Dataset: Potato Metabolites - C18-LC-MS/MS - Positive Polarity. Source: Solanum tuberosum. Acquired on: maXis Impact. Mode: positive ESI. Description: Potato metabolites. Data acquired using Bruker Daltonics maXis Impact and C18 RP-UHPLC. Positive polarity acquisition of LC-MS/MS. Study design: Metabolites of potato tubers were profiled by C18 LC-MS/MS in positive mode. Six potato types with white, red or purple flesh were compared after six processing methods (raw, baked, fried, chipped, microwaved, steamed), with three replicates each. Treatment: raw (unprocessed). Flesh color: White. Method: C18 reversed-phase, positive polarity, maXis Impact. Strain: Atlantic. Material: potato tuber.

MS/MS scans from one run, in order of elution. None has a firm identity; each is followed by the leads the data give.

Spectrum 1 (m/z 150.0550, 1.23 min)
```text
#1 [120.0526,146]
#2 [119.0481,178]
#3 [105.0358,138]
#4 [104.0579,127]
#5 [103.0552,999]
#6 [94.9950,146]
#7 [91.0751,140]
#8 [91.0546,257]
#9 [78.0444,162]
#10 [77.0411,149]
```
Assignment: Ion formula C8H8NO2+; adduct and structure open. Much of the strong signal is not assigned to this ion.

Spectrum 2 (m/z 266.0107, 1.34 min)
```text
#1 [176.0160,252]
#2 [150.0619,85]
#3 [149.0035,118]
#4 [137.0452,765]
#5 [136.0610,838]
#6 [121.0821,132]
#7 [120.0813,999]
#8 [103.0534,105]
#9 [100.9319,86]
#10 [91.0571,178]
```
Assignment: No confident formula. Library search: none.

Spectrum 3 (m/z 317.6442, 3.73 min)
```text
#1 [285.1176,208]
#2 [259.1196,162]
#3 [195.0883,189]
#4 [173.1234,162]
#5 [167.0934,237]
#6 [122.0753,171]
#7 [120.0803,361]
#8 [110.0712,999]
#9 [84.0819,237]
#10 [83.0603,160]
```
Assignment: Small ions: 84.0819 C5H10N+, 83.0603 C4H7N2+. Possible markers: 84.0819 (lysine or pipecolate immonium). No confident formula. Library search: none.

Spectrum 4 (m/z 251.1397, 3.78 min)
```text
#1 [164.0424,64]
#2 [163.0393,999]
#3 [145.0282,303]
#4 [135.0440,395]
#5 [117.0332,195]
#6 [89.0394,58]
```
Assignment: Likely Caffeoyl putrescin, NCCCCNC(=O)C=Cc1ccc(O)c(O)c1 (C13H18N2O3, [M+H]+). Class: Cinnamic acids and derivatives.
Candidates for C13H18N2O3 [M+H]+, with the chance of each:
- Caffeoyl putrescin, NCCCCNC(=O)C=Cc1ccc(O)c(O)c1 0.88
- other 0.12
Fragment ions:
- 89.0394 = C7H5+
- 117.0332 = C8H5O+
- 135.0440 = C8H7O2+
- 163.0393 = C9H7O3+ caffeoyl acylium

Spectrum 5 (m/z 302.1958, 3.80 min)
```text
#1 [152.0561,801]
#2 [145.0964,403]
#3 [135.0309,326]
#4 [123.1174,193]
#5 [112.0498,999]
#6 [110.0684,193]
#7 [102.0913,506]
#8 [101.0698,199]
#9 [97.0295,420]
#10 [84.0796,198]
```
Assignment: Small ions: 123.1174 C9H15+, 112.0498 C4H6N3O+, 101.0698 C4H9N2O+, 97.0295 C5H5O2+, 84.0796 C5H10N+. Possible markers: 84.0796 (lysine or pipecolate immonium). No confident formula. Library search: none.

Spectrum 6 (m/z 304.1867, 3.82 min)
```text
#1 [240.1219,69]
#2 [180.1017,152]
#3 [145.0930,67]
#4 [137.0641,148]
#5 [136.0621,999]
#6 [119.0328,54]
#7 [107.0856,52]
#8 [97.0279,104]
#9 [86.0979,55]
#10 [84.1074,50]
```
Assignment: Small ions: 107.0856 C8H11+. Candidate ion formulas, none certain: C13H26N3O5+ 0.17. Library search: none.

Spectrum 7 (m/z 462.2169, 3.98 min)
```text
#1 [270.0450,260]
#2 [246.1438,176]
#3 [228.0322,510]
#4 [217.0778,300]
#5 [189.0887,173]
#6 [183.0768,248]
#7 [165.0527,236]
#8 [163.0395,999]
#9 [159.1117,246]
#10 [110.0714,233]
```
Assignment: No confident formula. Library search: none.

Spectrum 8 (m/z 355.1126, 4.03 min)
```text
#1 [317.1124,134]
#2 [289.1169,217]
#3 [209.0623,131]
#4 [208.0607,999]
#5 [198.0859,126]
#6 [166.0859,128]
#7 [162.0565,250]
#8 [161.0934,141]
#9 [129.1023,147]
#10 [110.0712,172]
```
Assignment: No confident formula. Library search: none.

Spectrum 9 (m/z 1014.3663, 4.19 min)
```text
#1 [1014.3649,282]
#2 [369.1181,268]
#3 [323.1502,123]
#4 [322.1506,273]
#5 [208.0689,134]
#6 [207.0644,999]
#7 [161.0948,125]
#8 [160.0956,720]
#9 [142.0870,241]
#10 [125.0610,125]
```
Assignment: Small ions: 142.0870 C7H12NO2+, 125.0610 C7H9O2+. No confident formula. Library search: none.

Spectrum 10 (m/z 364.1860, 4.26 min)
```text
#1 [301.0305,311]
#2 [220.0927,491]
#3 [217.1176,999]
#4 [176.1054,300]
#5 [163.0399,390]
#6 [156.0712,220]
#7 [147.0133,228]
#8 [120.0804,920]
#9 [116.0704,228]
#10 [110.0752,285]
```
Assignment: Small ions: 120.0804 C8H10N+, 116.0704 C5H10NO2+. Possible markers: 120.0804 (phenylalanine immonium). No confident formula. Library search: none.

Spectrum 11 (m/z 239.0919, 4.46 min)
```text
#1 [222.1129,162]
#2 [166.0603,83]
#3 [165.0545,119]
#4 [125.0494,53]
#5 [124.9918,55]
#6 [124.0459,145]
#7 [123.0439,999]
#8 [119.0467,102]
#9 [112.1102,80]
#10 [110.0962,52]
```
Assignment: C12H15O5+; most likely C12H14O5 as [M+H]+. No structure assigned.
Fragment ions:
- 123.0439 = C7H7O2+
- 165.0545 = C9H9O3+

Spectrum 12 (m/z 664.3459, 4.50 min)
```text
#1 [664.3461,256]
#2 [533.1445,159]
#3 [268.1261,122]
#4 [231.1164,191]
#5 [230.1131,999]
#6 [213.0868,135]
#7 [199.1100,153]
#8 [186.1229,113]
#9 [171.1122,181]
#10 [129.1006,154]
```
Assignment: No confident formula. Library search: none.

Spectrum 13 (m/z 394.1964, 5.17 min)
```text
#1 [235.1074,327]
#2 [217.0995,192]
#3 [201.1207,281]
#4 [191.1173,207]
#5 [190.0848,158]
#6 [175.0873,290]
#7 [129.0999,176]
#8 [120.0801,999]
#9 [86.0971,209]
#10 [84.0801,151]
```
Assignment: Best ion formula, uncertain: C19H28N3O6+. A better scan would help confirm this.
Candidates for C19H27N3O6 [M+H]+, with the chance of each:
- Asp-Phe-Ile, CCC(C)C(NC(=O)C(Cc1ccccc1)NC(=O)C(N)CC(=O)O)C(=O)O 0.11
- Phe-Asp-Ile, CCC(C)C(NC(=O)C(CC(=O)O)NC(=O)C(N)Cc1ccccc1)C(=O)O 0.08
- Phe-Asp-Leu, CC(C)CC(NC(=O)C(CC(=O)O)NC(=O)C(N)Cc1ccccc1)C(=O)O 0.05
- other 0.76
Fragment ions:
- 84.0801 = C5H10N+
- 86.0971 = C5H12N+
- 120.0801 = C8H10N+
- 175.0873 = C10H11N2O+
- 191.1173 = C11H15N2O+
- 235.1074 = C12H15N2O3+

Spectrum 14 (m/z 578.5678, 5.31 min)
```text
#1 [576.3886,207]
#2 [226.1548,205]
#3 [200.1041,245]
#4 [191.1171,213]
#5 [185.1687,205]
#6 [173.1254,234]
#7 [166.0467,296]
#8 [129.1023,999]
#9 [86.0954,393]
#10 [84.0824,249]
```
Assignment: Small ions: 86.0954 C5H12N+. Possible markers: 86.0954 (leucine or isoleucine immonium). No confident formula. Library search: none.

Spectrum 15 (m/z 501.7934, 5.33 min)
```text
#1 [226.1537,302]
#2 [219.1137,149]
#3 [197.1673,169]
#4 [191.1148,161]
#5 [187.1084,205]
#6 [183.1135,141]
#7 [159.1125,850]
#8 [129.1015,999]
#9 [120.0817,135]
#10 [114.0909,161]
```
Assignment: Small ions: 120.0817 C8H10N+. No confident formula. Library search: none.

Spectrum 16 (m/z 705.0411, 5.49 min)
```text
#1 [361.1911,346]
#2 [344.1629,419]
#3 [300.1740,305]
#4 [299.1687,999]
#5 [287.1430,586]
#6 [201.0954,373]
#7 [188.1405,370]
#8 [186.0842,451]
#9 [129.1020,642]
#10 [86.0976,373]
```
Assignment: Small ions: 86.0976 C5H12N+. Possible markers: 86.0976 (leucine or isoleucine immonium). No confident formula. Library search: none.

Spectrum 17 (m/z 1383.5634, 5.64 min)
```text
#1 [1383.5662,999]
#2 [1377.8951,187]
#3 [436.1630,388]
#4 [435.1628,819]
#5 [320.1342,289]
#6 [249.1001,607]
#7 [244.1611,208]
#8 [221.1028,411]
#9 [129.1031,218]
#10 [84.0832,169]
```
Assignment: Small ions: 129.1031 C6H13N2O+. No confident formula. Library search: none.

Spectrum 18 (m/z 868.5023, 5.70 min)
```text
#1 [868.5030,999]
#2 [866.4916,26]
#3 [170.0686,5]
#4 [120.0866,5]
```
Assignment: Best ion formula, uncertain: C44H71N5NaO11+.

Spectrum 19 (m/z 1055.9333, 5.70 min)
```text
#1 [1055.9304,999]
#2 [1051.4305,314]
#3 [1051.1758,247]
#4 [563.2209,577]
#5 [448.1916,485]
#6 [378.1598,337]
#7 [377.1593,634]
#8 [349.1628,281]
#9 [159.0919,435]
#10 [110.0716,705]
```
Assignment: No confident formula. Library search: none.

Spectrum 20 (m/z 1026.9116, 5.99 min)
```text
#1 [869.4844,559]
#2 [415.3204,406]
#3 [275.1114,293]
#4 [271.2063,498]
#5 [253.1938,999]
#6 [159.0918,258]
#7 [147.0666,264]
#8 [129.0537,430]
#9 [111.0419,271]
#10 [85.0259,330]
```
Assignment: No confident formula. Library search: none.

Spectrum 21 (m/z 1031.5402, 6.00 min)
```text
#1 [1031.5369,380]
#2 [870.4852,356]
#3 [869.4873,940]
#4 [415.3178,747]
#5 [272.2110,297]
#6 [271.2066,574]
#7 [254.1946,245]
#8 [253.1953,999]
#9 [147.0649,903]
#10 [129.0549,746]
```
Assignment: Ion formula C51H83O21+; adduct and structure open. Class: Steroids and steroid derivatives. A better scan would help confirm this.
Fragment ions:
- 129.0549 = C6H9O3+
- 147.0649 = C6H11O4+
- 253.1953 = C19H25+
- 271.2066 = C19H27O+
- 415.3178 = C27H43O3+
- 869.4873 = C45H73O16+
- 870.4852 = C41H74O19+•
- 1031.5369 = C51H83O21+ (precursor)

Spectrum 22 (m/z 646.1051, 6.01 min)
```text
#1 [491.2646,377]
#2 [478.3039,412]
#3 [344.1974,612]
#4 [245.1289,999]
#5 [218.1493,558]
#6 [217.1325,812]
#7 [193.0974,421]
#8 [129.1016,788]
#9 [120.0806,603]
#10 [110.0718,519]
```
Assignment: Small ions: 120.0806 C8H10N+. Possible markers: 120.0806 (phenylalanine immonium). No confident formula. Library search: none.

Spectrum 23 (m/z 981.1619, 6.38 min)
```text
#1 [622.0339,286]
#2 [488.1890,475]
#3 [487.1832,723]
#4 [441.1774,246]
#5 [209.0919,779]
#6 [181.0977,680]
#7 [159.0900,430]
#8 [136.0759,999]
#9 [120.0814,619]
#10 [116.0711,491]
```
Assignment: Small ions: 120.0814 C8H10N+, 116.0711 C5H10NO2+. Possible markers: 120.0814 (phenylalanine immonium). No confident formula. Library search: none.

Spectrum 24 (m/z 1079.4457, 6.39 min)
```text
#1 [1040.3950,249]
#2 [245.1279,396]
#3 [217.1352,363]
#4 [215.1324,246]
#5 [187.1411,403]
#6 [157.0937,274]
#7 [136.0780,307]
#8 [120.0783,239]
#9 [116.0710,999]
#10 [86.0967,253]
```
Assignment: Small ions: 116.0710 C5H10NO2+, 86.0967 C5H12N+. Possible markers: 86.0967 (leucine or isoleucine immonium). No confident formula. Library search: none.

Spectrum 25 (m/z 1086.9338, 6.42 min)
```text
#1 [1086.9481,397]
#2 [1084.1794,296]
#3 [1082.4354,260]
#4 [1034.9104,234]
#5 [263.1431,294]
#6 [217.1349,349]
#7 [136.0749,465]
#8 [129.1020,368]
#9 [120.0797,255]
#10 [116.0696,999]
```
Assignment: Small ions: 116.0696 C5H10NO2+. No confident formula. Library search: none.

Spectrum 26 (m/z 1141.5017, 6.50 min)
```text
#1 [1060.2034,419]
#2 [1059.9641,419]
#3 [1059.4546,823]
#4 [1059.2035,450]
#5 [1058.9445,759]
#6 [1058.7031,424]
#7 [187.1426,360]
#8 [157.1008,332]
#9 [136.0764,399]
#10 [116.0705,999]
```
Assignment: Small ions: 136.0764 C8H10NO+, 116.0705 C5H10NO2+. Possible markers: 136.0764 (tyrosine immonium). No confident formula. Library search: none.

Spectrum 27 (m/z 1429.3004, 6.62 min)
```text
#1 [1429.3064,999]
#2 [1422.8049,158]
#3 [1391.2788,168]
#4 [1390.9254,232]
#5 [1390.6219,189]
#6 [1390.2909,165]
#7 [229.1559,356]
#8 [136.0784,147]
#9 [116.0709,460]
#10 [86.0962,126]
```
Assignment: Small ions: 116.0709 C5H10NO2+, 86.0962 C5H12N+. Possible markers: 86.0962 (leucine or isoleucine immonium). No confident formula. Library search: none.

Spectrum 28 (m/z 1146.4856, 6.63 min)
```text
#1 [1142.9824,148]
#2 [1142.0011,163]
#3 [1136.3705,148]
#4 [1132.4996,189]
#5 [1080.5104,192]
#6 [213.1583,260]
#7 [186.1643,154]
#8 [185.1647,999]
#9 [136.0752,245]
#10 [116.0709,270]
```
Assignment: Small ions: 116.0709 C5H10NO2+. No confident formula. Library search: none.

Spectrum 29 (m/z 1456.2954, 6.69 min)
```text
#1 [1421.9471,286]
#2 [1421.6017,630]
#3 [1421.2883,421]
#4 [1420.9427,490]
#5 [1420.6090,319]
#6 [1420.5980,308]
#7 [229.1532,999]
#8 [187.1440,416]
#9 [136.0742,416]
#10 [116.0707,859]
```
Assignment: Small ions: 116.0707 C5H10NO2+. No confident formula. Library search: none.

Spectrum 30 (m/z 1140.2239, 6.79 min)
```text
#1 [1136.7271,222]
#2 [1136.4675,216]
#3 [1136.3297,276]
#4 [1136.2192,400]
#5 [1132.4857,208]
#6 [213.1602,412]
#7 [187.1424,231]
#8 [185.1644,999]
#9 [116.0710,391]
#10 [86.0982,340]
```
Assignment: Small ions: 116.0710 C5H10NO2+. No confident formula. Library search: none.
